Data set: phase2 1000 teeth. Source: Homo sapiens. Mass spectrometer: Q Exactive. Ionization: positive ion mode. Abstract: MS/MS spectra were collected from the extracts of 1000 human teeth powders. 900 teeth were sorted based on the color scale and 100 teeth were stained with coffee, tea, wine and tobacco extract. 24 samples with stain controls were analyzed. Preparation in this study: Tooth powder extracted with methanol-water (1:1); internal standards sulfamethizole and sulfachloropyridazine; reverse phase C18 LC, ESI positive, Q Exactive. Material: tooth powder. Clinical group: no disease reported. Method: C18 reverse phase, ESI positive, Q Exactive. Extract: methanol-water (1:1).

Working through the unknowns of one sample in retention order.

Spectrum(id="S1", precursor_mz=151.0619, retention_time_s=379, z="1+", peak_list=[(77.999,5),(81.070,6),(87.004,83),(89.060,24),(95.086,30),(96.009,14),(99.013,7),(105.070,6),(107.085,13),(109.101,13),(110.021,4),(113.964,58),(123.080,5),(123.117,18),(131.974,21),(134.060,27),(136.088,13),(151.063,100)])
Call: By mass alone: 105.070 C8H9+, 89.060 C4H9O2+, 81.070 C6H9+. Possible markers: 89.060 (polyethylene glycol unit). No formula scored well. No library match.

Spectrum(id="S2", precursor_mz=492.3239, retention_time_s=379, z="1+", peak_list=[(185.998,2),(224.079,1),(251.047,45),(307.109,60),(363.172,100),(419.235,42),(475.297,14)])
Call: Tentatively bis(2,4-ditert-butylphenyl) hydrogen phosphate, CC(C)(C)c1ccc(OP(=O)(O)Oc2ccc(C(C)(C)C)cc2C(C)(C)C)c(C(C)(C)C)c1 (C28H43O4P, [M+NH4]+).
Chance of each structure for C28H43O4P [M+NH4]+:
  64% bis(2,4-ditert-butylphenyl) hydrogen phosphate, CC(C)(C)c1ccc(OP(=O)(O)Oc2ccc(C(C)(C)C)cc2C(C)(C)C)c(C(C)(C)C)c1
  4% bis(2,6-ditert-butylphenyl) hydrogen phosphate, CC(C)(C)c1cccc(C(C)(C)C)c1OP(=O)(O)Oc1c(C(C)(C)C)cccc1C(C)(C)C
  3% bis(3,5-ditert-butylphenyl) hydrogen phosphate, CC(C)(C)c1cc(OP(=O)(O)Oc2cc(C(C)(C)C)cc(C(C)(C)C)c2)cc(C(C)(C)C)c1
  29% not listed
Annotated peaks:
  251.047: C12H12O4P+
  307.109: C16H20O4P+
  363.172: C20H28O4P+
  419.235: C24H36O4P+
  475.297: C28H44O4P+

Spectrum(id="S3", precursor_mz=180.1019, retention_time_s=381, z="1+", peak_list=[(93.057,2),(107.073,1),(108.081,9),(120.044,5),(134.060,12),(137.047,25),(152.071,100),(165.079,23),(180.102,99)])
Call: Tentatively ethyl 4-(methylamino)benzoate, CCOC(=O)c1ccc(NC)cc1 (C10H13NO2, [M+H]+). Likely class: Benzene and substituted derivatives.
Chance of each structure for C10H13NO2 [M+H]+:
  54% ethyl 4-(methylamino)benzoate, CCOC(=O)c1ccc(NC)cc1
  46% not listed
Annotated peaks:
  108.081: C7H10N+
  120.044: C7H6NO+
  134.060: C8H8NO+
  137.047: C7H7NO2+•
  152.071: C8H10NO2+
  165.079: C9H11NO2+•
  180.102: C10H14NO2+ (precursor)

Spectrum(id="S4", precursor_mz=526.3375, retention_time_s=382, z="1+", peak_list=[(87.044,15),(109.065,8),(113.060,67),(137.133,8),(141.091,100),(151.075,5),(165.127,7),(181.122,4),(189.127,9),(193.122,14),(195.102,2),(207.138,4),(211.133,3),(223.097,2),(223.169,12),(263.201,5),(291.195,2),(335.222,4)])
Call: Tentative composition C28H48NO8+.
Annotated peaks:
  87.044: C4H7O2+
  109.065: C7H9O+
  113.060: C6H9O2+
  137.133: C10H17+
  141.091: C8H13O2+
  151.075: C9H11O2+
  165.127: C11H17O+
  189.127: C13H17O+
  193.122: C12H17O2+
  207.138: C13H19O2+
  223.169: C14H23O2+
  263.201: C17H27O2+
  335.222: C20H31O4+

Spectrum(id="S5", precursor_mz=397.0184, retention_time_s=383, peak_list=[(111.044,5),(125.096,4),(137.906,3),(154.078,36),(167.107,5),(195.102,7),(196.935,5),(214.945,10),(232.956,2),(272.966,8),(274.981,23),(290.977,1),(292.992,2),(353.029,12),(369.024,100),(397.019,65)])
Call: Mass differences fit CO to 369.024, CO2 to 353.029. Tentative formulas, best first: C19H14BrN2O3+, score 0.09. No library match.

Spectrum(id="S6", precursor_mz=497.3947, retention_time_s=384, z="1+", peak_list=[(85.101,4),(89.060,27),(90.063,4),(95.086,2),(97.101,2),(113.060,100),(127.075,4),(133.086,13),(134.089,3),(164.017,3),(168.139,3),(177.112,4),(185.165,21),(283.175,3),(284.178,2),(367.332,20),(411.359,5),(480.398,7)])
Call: Tentative composition C28H53N2O5+. This ion alone may not settle the call.
Annotated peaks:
  85.101: C6H13+
  113.060: C6H9O2+
  185.165: C10H21N2O+
  367.332: C22H43N2O2+
  411.359: C24H47N2O3+

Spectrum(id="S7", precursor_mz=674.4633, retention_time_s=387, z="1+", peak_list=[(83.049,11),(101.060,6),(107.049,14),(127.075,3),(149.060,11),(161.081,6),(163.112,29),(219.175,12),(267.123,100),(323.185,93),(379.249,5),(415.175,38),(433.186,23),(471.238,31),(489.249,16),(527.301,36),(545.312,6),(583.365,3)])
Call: Likely CC(C)(C)c1cc(CCC(=O)OCC(CO)(CO)COC(=O)CCc2cc(C(C)(C)C)c(O)c(C(C)(C)C)c2)cc(C(C)(C)C)c1O (C39H60O8, [M+NH4]+).
Chance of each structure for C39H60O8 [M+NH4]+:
  77% CC(C)(C)c1cc(CCC(=O)OCC(CO)(CO)COC(=O)CCc2cc(C(C)(C)C)c(O)c(C(C)(C)C)c2)cc(C(C)(C)C)c1O
  23% not listed
Annotated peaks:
  83.049: C5H7O+
  101.060: C5H9O2+
  107.049: C7H7O+ hydroxybenzyl
  149.060: C9H9O2+
  161.081: C7H13O4+
  163.112: C11H15O+
  219.175: C15H23O+ from *Cc1cc(C(C)(C)C)c(O)c(C(C)(C)C)c1
  267.123: C14H19O5+
  323.185: C18H27O5+
  379.249: C22H35O5+
  433.186: C23H29O8+
  489.249: C27H37O8+
  545.312: C31H45O8+

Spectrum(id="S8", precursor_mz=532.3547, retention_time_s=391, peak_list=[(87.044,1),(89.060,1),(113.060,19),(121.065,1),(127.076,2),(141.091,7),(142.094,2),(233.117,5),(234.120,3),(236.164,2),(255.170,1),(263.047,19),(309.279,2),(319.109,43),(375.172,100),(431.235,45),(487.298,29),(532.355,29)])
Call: Tentative composition C31H48NO6+. The selected precursor is its M+2 isotope peak.

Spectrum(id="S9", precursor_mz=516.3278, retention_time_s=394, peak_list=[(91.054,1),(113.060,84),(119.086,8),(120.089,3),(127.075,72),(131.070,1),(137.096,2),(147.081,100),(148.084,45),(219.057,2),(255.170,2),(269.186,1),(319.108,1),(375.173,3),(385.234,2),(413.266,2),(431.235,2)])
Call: By mass alone: 119.086 C9H11+. Tentative formulas, best first: C25H46N3O8+, score 0.25. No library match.

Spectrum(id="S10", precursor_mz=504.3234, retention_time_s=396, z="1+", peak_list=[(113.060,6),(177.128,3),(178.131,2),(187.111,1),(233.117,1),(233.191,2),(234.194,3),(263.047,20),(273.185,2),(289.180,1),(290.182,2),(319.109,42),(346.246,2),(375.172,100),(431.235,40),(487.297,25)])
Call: Tentatively CC(C)(C)c1cc2c(c(C(C)(C)C)c1)OP(=O)(O)Oc1c(cc(C(C)(C)C)cc1C(C)(C)C)C2 (C29H43O4P, [M+NH4]+).
Chance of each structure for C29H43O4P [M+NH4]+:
  63% CC(C)(C)c1cc2c(c(C(C)(C)C)c1)OP(=O)(O)Oc1c(cc(C(C)(C)C)cc1C(C)(C)C)C2
  37% not listed
Annotated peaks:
  263.047: C13H12O4P+
  319.109: C17H20O4P+
  375.172: C21H28O4P+
  431.235: C25H36O4P+
  487.297: C29H44O4P+

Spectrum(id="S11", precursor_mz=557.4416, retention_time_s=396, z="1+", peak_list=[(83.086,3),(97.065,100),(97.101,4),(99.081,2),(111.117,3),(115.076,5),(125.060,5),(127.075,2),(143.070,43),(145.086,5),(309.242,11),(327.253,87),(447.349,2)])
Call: Tentative formulas, best first: C32H61O7+, score 0.89. Top candidate: [M+H]+ of C32H60O7. Assuming C32H61O7+: fragment formulas: 327.253 C19H35O4+, 309.242 C19H33O3+, 145.086 C7H13O3+, 143.070 C7H11O3+, 125.060 C7H9O2+, 115.076 C6H11O2+, 97.101 C7H13+, 97.065 C6H9O+. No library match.

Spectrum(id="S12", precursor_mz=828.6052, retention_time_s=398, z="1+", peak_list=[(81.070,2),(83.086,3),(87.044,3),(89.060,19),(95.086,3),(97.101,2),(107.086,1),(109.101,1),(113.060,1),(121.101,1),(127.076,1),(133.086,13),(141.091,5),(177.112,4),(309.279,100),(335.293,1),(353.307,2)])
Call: Tentatively CCCCCCCCC=CCCCCCCCC(=O)OCCOCCOCCOCCOCCOCCOCCOCCOCCOCCOCCOCCO or a related isomer (C42H82O14, [M+NH4]+).
Chance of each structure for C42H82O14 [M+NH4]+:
  68% CCCCCCCCC=CCCCCCCCC(=O)OCCOCCOCCOCCOCCOCCOCCOCCOCCOCCOCCOCCO
  32% not listed
Annotated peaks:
  89.060: C4H9O2+
  133.086: C6H13O3+
  141.091: C8H13O2+
  309.279: C20H37O2+

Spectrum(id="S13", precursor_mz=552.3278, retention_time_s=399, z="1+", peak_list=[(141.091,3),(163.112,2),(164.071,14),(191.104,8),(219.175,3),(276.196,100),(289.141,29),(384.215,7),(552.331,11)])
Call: Tentative composition C31H47NNaO6+. This ion alone may not settle the call.
Annotated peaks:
  164.071: C9H10NO2+
  191.104: C10H16NaO2+
  276.196: C17H26NO2+
  289.141: C15H22NaO4+
  384.215: C21H31NNaO4+
  552.331: C31H47NNaO6+ (precursor)

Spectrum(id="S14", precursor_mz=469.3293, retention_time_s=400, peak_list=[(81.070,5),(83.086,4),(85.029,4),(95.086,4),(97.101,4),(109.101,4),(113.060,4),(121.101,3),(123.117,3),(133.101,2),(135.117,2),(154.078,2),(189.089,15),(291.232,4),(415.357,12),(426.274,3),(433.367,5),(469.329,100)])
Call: Tentative composition C30H45O4+. This ion alone may not settle the call.
Annotated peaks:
  81.070: C6H9+
  83.086: C6H11+
  85.029: C4H5O2+
  95.086: C7H11+
  97.101: C7H13+
  109.101: C8H13+
  113.060: C6H9O2+
  121.101: C9H13+
  123.117: C9H15+
  133.101: C10H13+
  135.117: C10H15+
  154.078: C12H10+•
  291.232: C19H31O2+
  469.329: C30H45O4+ (precursor)

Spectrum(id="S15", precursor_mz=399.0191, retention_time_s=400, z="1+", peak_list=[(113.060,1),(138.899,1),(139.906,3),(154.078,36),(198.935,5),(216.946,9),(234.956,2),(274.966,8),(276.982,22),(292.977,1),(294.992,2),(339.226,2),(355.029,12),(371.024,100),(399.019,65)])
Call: Mass differences fit CO to 371.024, CO2 to 355.029. Tentative formulas, best first: C15H16BrN2O6+, score 0.14. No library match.

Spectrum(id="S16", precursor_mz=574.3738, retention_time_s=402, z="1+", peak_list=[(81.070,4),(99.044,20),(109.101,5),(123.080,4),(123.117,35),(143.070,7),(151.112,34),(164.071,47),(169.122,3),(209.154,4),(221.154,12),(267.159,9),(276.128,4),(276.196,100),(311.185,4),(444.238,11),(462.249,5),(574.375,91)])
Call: Ion C33H52NO7+, likely [M+H]+ of C33H51NO7; structure open.
Annotated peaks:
  99.044: C5H7O2+
  109.101: C8H13+
  123.080: C8H11O+
  123.117: C9H15+
  143.070: C7H11O3+
  151.112: C10H15O+
  164.071: C9H10NO2+
  209.154: C13H21O2+
  221.154: C14H21O2+
  267.159: C15H23O4+
  276.196: C17H26NO2+
  311.185: C17H27O5+
  444.238: C25H34NO6+
  462.249: C25H36NO7+
  574.375: C33H52NO7+ (precursor)

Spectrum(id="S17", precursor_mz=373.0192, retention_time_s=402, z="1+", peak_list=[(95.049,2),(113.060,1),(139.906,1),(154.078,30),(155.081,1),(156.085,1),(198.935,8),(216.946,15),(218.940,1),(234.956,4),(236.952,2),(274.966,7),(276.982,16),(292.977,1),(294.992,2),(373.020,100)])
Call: Likely inorganic or metal-containing ion.

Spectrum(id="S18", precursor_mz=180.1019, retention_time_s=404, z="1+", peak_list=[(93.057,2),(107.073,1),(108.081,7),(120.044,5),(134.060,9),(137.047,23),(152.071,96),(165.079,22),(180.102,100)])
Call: Tentatively ethyl 4-(methylamino)benzoate, CCOC(=O)c1ccc(NC)cc1 (C10H13NO2, [M+H]+).
Chance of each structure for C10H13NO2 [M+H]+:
  54% ethyl 4-(methylamino)benzoate, CCOC(=O)c1ccc(NC)cc1
  46% not listed
Annotated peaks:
  108.081: C7H10N+
  120.044: C7H6NO+
  134.060: C8H8NO+
  137.047: C7H7NO2+•
  152.071: C8H10NO2+
  165.079: C9H11NO2+•
  180.102: C10H14NO2+ (precursor)

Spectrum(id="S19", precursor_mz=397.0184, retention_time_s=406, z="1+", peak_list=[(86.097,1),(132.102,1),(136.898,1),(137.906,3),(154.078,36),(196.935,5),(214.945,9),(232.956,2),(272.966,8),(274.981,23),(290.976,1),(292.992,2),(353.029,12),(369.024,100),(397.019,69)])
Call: Mass differences fit CO to 369.024, CO2 to 353.029. Tentative formulas, best first: C19H14BrN2O3+, score 0.15. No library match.

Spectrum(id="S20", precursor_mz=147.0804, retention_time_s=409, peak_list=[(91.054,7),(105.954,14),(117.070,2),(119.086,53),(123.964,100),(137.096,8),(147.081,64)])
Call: The ion is C10H11O+.

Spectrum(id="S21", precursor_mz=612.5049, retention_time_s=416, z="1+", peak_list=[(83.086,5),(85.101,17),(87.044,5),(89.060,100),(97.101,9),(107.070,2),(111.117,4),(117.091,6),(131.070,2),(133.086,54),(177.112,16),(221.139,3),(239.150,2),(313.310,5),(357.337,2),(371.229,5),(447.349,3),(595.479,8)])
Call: Tentatively CCCCCCCCCCCCCCCCOCCOCCOCCOCCOCCOCCOCCOCCO or a related isomer (C32H66O9, [M+NH4]+). Likely class: Organooxygen compounds.
Chance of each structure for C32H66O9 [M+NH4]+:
  54% CCCCCCCCCCCCCCCCOCCOCCOCCOCCOCCOCCOCCOCCO
  46% not listed
Annotated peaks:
  83.086: C6H11+
  85.101: C6H13+
  87.044: C4H7O2+
  97.101: C7H13+
  111.117: C8H15+
  117.091: C6H13O2+
  313.310: C20H41O2+
  371.229: C16H35O9+
  595.479: C32H67O9+

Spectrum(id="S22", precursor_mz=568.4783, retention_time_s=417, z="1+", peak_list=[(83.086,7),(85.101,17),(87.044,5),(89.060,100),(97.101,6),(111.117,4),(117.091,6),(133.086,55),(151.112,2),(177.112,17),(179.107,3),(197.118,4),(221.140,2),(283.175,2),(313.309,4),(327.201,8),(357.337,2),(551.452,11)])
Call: Tentatively CCCCCCCCCCCCCCCCOCCOCCOCCOCCOCCOCCOCCO or a related isomer (C30H62O8, [M+NH4]+). Likely class: Organooxygen compounds.
Chance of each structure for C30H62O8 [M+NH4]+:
  70% CCCCCCCCCCCCCCCCOCCOCCOCCOCCOCCOCCOCCO
  30% not listed
Annotated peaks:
  83.086: C6H11+
  85.101: C6H13+
  87.044: C4H7O2+
  97.101: C7H13+
  111.117: C8H15+
  117.091: C6H13O2+
  197.118: C11H17O3+
  327.201: C14H31O8+
  551.452: C30H63O8+

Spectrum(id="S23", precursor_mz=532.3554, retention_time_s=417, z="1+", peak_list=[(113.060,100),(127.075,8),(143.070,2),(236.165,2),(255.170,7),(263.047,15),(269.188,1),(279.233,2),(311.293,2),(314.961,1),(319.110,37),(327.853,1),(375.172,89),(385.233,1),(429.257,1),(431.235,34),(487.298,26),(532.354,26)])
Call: Tentative composition C31H48NO6+. The selected precursor is its M+2 isotope peak.

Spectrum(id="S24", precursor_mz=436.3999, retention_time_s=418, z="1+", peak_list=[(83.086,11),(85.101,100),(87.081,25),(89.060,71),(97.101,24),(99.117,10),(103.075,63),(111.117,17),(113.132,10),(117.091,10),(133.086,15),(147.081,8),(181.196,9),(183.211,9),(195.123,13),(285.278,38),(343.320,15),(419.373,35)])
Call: Tentatively 2-[2-[2-(2-hexadecoxyethoxy)ethoxy]ethoxy]ethanol, CCCCCCCCCCCCCCCCOCCOCCOCCOCCO or a related isomer (C24H50O5, [M+NH4]+). Likely class: Organooxygen compounds.
Chance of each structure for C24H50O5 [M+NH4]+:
  43% 2-[2-[2-(2-hexadecoxyethoxy)ethoxy]ethoxy]ethanol, CCCCCCCCCCCCCCCCOCCOCCOCCOCCO
  8% CCCCCCCCCCCCOCC(C)OCC(C)OCC(C)OCC(C)O
  3% CCCCCCCCCCCCCCCOCC(C)OCCOCCOCCO (in silico)
  46% not listed
Annotated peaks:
  83.086: C6H11+
  85.101: C6H13+
  87.081: C5H11O+
  97.101: C7H13+
  99.117: C7H15+
  103.075: C5H11O2+
  111.117: C8H15+
  113.132: C8H17+
  117.091: C6H13O2+
  181.196: C13H25+
  183.211: C13H27+
  195.123: C8H19O5+
  343.320: C21H43O3+
  419.373: C24H51O5+

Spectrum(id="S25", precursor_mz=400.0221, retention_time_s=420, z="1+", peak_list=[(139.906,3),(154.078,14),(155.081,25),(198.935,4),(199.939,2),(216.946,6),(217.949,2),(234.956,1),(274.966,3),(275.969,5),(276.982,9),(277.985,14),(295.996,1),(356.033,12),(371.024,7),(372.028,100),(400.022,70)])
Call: Mass differences fit CO to 372.028, CO2 to 356.033. No formula scored well. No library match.
